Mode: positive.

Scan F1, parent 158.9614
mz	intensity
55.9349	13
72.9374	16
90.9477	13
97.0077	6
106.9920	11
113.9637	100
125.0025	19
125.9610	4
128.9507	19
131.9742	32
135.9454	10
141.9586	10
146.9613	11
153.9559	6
Likely inorganic or metal-containing ion. (p = 0.80). RT 27 s.

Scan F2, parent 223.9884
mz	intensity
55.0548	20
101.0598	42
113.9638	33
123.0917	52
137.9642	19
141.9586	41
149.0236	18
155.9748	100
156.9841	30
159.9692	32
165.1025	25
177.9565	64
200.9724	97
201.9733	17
Likely inorganic or metal-containing ion. (p = 0.80). RT 32 s.

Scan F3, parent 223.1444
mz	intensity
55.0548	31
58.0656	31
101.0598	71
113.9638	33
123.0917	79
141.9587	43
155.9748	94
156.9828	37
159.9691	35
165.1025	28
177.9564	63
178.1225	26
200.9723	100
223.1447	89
Tentative composition C12H19N2O2+. Much of the strong signal is not assigned to this ion. RT 32 s.

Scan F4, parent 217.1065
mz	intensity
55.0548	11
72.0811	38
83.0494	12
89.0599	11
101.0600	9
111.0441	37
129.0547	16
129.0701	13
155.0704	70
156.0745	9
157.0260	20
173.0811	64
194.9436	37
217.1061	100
Losses from the precursor: C6H10O5 to 55.0548. Fragments with one fitting formula: 129.0701 C10H9+, 101.0600 C5H9O2+, 89.0599 C4H9O2+, 72.0811 C4H10N+, 55.0548 C4H7+. Ranked ion formulas (unconfirmed): C9H14N4NaO+ 0.24. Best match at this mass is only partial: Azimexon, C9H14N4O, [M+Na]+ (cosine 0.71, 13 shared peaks). RT 33 s.

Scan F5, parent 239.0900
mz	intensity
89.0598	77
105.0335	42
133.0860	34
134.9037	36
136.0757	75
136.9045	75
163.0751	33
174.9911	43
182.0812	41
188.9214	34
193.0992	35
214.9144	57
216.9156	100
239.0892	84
Fragments with one fitting formula: 89.0598 C4H9O2+. RT 27 s.

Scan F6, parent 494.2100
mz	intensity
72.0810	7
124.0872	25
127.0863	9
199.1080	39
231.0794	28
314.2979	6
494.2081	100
Fragments with one fitting formula: 72.0810 C4H10N+. Ranked ion formulas (unconfirmed): C27H32N3O4S+ 0.08. RT 26 s.

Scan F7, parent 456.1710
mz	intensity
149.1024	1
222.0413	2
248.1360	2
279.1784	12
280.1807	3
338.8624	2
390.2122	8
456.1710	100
C17H31N5NaO4S2+; most likely C17H31N5O4S2 as [M+Na]+. No structure assigned. This ion alone may not settle the call. (p = 0.81). RT 27 s.
Peak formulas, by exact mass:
- 456.1710 = precursor
- 390.2122 = C17H29N5NaO4+
- 279.1784 = C12H24N4NaO2+
- 149.1024 = C4H13N4O2+

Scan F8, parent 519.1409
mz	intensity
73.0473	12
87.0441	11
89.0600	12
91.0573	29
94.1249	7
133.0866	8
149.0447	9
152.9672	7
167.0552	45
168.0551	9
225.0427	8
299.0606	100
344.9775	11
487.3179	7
Likely siloxane background ion. (p = 0.95). RT 30 s.

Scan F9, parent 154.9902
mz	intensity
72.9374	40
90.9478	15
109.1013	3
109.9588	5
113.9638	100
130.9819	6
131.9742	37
Likely inorganic or metal-containing ion. (p = 0.80). RT 32 s.

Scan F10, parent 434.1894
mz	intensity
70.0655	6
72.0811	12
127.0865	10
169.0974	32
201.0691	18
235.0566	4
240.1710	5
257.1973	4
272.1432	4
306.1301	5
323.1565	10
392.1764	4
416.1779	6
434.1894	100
C17H32N5O4S2+; most likely C17H31N5O4S2 as [M+H]+. No structure assigned. Class: Carboxylic acids and derivatives. (p = 0.87). RT 29 s.
Peak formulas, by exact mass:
- 434.1894 = precursor
- 416.1779 = C17H30N5O3S2+
- 392.1764 = C15H30N5O3S2+
- 323.1565 = C12H27N4O2S2+
- 306.1301 = C12H24N3O2S2+
- 272.1432 = C12H22N3O2S+
- 257.1973 = C12H25N4O2+
- 240.1710 = C12H22N3O2+
- 169.0974 = C8H13N2O2+
- 127.0865 = C6H11N2O+
- 72.0811 = C4H10N+
- 70.0655 = C4H8N+

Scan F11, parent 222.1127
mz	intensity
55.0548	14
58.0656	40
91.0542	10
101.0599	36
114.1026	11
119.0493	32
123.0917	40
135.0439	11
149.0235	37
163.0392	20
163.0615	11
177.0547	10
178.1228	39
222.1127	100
C12H16NO3+; most likely C12H15NO3 as [M+H]+. No structure assigned. (p = 0.82). RT 31 s.
Peak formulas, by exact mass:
- 222.1127 = precursor
- 178.1228 = C11H16NO+
- 177.0547 = C10H9O3+
- 163.0392 = C9H7O3+
- 149.0235 = C8H5O3+
- 135.0439 = C8H7O2+
- 119.0493 = C8H7O+
- 101.0599 = C5H9O2+
- 91.0542 = C7H7+
- 58.0656 = C3H8N+
- 55.0548 = C4H7+

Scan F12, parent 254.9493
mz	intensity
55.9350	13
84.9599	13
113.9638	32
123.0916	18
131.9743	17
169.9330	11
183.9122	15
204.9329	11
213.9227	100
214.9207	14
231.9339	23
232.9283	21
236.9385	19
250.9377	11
Likely inorganic or metal-containing ion. (p = 0.80). RT 29 s.

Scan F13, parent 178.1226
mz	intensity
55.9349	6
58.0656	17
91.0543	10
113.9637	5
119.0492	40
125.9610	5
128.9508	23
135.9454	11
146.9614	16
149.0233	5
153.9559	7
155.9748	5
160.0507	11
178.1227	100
[M]+ of C11H16NO; a weak lead is trimethyl(phenacyl)azanium, C[N+](C)(C)CC(=O)c1ccccc1 or something close to it. RT 30 s.

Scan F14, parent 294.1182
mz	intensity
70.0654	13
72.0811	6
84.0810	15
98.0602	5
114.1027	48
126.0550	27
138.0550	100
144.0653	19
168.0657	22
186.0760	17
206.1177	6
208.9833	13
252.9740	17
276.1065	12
[M+H]+ of C11H19NO8; best candidate, uncertain: N-Acetylmuramic Acid, CC(=O)NC1C(O)OC(CO)C(O)C1OC(C)C(=O)O. Class: Organooxygen compounds. (p = 0.61). RT 26 s.
Peak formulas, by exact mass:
- 276.1065 = C11H18NO7+
- 186.0760 = C8H12NO4+
- 168.0657 = C8H10NO3+
- 144.0653 = C6H10NO3+
- 138.0550 = C7H8NO2+
- 126.0550 = C6H8NO2+
- 98.0602 = C5H8NO+
- 84.0810 = C5H10N+
- 72.0811 = C4H10N+
- 70.0654 = C4H8N+
Candidates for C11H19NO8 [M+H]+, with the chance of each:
- N-Acetylmuramic Acid, CC(=O)NC1C(O)OC(CO)C(O)C1OC(C)C(=O)O (0.82)
- none of these (0.18)

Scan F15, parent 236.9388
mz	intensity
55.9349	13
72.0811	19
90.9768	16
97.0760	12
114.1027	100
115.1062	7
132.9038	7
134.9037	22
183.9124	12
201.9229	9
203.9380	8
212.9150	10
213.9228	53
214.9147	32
Reads as iron adduct ion (FeC4H7NO5S+). (p = 0.80). RT 31 s.

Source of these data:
Species: Rattus norvegicus
Mass spectrometer: Q Exactive
Preparation in this study: Fecal pellets (50 mg) extracted with 50% MeOH, bead homogenized, lyophilized, resuspended in 50% MeOH; Vanquish UHPLC Kinetex C18, Q Exactive, positive mode, MS/MS.
This injection: material: feces
Project: ONR RatStudy
